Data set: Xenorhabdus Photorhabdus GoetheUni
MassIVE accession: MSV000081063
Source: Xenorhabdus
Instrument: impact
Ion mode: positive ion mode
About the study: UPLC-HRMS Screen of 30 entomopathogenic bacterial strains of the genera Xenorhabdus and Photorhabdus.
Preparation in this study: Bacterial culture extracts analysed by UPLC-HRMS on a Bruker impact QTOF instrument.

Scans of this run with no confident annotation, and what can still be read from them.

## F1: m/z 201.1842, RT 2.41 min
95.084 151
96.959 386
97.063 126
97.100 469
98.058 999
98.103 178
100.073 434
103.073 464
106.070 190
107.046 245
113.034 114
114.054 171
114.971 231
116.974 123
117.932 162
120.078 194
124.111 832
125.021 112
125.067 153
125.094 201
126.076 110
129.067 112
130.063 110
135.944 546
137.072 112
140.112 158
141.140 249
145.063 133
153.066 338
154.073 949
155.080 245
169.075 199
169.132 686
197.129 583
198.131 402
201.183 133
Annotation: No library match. Formula: undetermined. Fragments with one fitting formula: 97.100 C7H13+.

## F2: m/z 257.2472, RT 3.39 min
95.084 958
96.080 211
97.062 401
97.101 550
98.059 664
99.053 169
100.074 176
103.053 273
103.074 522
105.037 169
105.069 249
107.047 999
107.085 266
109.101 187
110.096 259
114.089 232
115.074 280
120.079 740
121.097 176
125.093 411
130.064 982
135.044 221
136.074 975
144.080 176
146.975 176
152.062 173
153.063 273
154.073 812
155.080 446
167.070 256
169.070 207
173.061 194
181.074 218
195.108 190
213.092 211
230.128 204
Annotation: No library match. Formula: undetermined. Fragments with one fitting formula: 97.101 C7H13+.

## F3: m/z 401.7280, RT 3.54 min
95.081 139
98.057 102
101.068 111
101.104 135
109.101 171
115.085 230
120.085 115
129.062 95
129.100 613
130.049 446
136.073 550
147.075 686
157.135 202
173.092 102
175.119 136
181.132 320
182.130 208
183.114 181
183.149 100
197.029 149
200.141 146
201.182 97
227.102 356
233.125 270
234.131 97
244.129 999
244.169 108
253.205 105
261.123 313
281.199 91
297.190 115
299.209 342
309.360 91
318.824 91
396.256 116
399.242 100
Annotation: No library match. Formula: undetermined. Fragments with one fitting formula: 115.085 C5H11N2O+, 109.101 C8H13+.

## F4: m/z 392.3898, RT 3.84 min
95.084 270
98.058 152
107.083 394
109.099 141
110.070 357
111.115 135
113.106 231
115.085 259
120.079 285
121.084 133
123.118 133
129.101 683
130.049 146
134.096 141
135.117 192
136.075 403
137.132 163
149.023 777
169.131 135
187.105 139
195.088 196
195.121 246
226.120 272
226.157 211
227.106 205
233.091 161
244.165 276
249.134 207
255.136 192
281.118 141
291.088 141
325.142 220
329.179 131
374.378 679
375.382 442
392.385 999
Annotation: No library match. Formula: undetermined. Mass differences fit H2O to 374.378. Fragments with one fitting formula: 137.132 C10H17+, 135.117 C10H15+, 115.085 C5H11N2O+, 113.106 C6H13N2+, 111.115 C8H15+.

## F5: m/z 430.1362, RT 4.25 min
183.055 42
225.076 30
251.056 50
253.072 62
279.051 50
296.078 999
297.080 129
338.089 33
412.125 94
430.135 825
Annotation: [M+H]+ of C19H19N5O7; best candidate, uncertain: O=c1[nH]c(=O)c2nc(-c3c[nH]c4ccccc34)c(=O)n(CC(O)C(O)C(O)CO)c2[nH]1. Class: Pteridines and derivatives. (p = 0.61).
Assigned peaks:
183.055 C11H7N2O+
296.078 C14H10N5O3+
412.125 C19H18N5O6+
430.135 C19H20N5O7+ (precursor)
Candidates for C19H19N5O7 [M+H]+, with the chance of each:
O=c1[nH]c(=O)c2nc(-c3c[nH]c4ccccc34)c(=O)n(CC(O)C(O)C(O)CO)c2[nH]1 0.61
something else 0.39

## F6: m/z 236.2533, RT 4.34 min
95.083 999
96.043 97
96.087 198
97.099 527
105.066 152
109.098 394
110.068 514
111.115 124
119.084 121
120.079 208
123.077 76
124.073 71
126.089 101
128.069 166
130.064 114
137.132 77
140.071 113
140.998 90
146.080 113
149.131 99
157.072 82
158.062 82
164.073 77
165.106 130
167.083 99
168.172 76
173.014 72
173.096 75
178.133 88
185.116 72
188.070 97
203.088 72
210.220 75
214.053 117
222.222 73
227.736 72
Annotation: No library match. Formula: undetermined.

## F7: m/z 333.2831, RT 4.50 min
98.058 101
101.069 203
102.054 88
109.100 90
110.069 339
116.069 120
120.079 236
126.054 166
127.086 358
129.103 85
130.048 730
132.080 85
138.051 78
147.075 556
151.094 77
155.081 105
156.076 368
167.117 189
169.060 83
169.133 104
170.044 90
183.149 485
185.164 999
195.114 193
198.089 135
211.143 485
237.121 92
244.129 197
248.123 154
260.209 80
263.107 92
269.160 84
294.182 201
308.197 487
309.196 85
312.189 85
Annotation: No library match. Formula: undetermined. Fragments with one fitting formula: 129.103 C6H13N2O+, 116.069 C5H10NO2+, 102.054 C4H8NO2+, 101.069 C4H9N2O+.

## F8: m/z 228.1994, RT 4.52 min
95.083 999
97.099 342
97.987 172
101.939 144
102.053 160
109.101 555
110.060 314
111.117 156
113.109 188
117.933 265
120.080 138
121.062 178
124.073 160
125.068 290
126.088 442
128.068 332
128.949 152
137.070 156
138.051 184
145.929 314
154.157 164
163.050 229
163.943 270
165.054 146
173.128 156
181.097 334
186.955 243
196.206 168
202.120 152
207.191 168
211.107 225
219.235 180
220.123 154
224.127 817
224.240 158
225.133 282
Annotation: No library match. Formula: undetermined.

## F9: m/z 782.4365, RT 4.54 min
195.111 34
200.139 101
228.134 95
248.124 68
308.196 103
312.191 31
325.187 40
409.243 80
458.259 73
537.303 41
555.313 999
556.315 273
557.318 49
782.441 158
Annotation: Tentatively CCC(C)C(NC(=O)C(N)CC(N)=O)C(=O)N1CCCC1C(=O)N1CCCC1C(=O)NC(CC(C)C)C(=O)NC(C(=O)NC(CCC(N)=O)C(=O)O)C(C)O or a related isomer (C35H59N9O11, [M+H]+). Class: Polypeptides. (p = 0.52).
Candidates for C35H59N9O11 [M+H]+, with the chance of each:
CCC(C)C(NC(=O)C(N)CC(N)=O)C(=O)N1CCCC1C(=O)N1CCCC1C(=O)NC(CC(C)C)C(=O)NC(C(=O)NC(CCC(N)=O)C(=O)O)C(C)O 0.26
something else 0.74

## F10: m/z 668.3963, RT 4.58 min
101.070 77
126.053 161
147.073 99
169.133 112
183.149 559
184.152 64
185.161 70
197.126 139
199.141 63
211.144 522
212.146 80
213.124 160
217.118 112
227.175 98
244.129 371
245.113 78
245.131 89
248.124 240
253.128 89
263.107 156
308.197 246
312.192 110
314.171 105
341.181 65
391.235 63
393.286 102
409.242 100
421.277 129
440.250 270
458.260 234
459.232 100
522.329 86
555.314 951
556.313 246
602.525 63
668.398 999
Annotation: Tentatively CCC(C)C(N)C(=O)N1CCCC1C(=O)N1CCCC1C(=O)NC(CC(C)C)C(=O)NC(C(=O)NC(CCC(N)=O)C(=O)O)C(C)O or a related isomer (C31H53N7O9, [M+H]+). Class: Polypeptides. (p = 0.52).
Assigned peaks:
101.070 C4H9N2O+
169.133 C9H17N2O+
183.149 C10H19N2O+
197.126 C10H17N2O2+
211.144 C11H19N2O2+
213.124 C15H17O+
440.250 C20H34N5O6+
668.398 C31H54N7O9+ (precursor)
Candidates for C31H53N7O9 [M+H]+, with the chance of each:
CCC(C)C(N)C(=O)N1CCCC1C(=O)N1CCCC1C(=O)NC(CC(C)C)C(=O)NC(C(=O)NC(CCC(N)=O)C(=O)O)C(C)O 0.35
something else 0.65

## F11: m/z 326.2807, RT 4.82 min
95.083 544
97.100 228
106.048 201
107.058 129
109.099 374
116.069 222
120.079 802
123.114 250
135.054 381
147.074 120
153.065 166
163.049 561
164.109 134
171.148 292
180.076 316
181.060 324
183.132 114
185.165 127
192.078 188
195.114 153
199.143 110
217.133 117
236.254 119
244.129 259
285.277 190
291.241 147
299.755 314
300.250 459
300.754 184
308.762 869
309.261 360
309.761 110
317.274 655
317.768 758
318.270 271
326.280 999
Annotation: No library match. Formula: undetermined. Mass differences fit H2O + NH3 to 291.241. Fragments with one fitting formula: 116.069 C5H10NO2+, 106.048 C3H8NO3+, 97.100 C7H13+.

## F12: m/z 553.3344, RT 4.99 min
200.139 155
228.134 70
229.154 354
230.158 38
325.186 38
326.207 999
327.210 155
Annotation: Tentatively CCC(C)C(NC(=O)C(N)CC(N)=O)C(=O)N1CCCC1C(=O)N1CCCC1C(=O)NC(CC(C)C)C(=O)O or a related isomer (C26H44N6O7, [M+H]+). Class: Polypeptides. This scan alone may not settle the call. (p = 0.52).
Candidates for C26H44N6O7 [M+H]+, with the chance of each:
CCC(C)C(NC(=O)C(N)CC(N)=O)C(=O)N1CCCC1C(=O)N1CCCC1C(=O)NC(CC(C)C)C(=O)O 0.28
CCC(C)C(NC(=O)C1CCCN1C(=O)C1CCCN1C(=O)C(NC(=O)C(N)CC(N)=O)C(C)CC)C(=O)O (in silico) 0.08
something else 0.64

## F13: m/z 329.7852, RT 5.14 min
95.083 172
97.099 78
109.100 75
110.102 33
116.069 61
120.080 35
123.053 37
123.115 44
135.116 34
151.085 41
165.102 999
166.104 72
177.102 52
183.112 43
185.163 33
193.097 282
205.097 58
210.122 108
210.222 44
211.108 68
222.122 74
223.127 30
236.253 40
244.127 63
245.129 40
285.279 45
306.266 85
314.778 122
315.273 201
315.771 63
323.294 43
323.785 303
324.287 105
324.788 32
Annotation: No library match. Formula: undetermined. Fragments with one fitting formula: 116.069 C5H10NO2+, 97.099 C7H13+.

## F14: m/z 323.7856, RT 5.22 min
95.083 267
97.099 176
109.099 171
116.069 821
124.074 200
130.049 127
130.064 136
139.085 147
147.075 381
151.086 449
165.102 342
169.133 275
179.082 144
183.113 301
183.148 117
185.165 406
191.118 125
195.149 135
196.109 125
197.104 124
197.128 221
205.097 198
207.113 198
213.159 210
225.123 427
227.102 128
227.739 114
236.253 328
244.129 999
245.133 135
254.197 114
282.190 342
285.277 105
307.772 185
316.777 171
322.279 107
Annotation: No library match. Formula: undetermined. Fragments with one fitting formula: 116.069 C5H10NO2+, 97.099 C7H13+.

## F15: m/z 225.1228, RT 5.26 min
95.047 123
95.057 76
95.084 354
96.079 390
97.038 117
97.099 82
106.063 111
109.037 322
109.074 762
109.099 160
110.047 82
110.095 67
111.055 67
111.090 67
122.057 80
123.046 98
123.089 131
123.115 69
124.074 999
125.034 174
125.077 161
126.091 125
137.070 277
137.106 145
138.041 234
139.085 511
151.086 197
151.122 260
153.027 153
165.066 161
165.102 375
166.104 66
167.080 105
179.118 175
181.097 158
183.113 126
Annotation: Best ion formula, uncertain: C11H17N2O3+. (p = 0.61).
Assigned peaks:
95.047 C6H7O+
95.084 C7H11+
96.079 C6H10N+
97.038 C4H5N2O+
97.099 C7H13+
106.063 C7H8N+
109.037 C5H5N2O+
109.074 C6H9N2+
109.099 C8H13+
110.095 C7H12N+
111.055 C5H7N2O+
111.090 C6H11N2+
122.057 C7H8NO+
123.089 C7H11N2+
123.115 C9H15+
124.074 C7H10NO+
125.034 C5H5N2O2+
126.091 C7H12NO+
137.070 C7H9N2O+
137.106 C8H13N2+
139.085 C7H11N2O+
151.086 C8H11N2O+
151.122 C9H15N2+
153.027 C6H5N2O3+
165.066 C8H9N2O2+
165.102 C9H13N2O+
167.080 C8H11N2O2+
179.118 C10H15N2O+
181.097 C9H13N2O2+
183.113 C9H15N2O2+

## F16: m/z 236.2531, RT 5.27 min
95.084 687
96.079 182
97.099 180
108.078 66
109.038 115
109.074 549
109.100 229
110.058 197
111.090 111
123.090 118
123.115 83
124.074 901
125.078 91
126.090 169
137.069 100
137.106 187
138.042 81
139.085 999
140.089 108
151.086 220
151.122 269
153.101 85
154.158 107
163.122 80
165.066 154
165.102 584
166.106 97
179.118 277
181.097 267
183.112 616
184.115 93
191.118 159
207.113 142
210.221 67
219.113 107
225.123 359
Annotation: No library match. Formula: undetermined.
